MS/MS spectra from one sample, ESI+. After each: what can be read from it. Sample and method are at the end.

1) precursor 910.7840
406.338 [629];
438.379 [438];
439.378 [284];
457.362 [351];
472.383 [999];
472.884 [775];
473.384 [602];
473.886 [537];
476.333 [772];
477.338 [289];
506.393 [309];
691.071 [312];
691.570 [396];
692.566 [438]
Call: Best ion formula, uncertain: C58H104NO6+. Elutes at 6.0 min.

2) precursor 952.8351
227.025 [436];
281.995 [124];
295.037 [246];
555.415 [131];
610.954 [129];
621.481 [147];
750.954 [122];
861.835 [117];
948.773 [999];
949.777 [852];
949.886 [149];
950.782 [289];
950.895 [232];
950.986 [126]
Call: Best ion formula, uncertain: C61H110NO6+. Some main peaks are unassigned, so the spectrum may be mixed. Elutes at 11.3 min.

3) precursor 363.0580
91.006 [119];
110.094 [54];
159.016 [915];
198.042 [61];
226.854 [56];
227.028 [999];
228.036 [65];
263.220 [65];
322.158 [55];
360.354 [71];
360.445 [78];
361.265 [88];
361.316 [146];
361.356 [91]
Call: Reads as inorganic or metal-containing ion. This scan alone may not settle the call. Confidence 0.56. Elutes at 10.9 min.

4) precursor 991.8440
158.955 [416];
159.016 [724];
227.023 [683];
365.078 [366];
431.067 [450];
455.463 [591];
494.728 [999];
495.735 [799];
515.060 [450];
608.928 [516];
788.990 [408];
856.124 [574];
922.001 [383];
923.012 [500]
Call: Best ion formula, uncertain: C63H111N2O6+. This ion alone may not settle the call. Elutes at 11.1 min.

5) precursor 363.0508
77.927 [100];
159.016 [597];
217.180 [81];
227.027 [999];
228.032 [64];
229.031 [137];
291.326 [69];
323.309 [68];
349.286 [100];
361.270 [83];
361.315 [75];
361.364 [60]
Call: Reads as inorganic or metal-containing ion. This scan alone may not settle the call. Confidence 0.67. Elutes at 12.0 min.

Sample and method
Species: Cyanobacteria
Acquired on: maXis
Preparation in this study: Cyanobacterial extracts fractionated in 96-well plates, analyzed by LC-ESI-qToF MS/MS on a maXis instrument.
Method: LC-ESI-qToF MS/MS, maXis
Project: Cyanobacteria
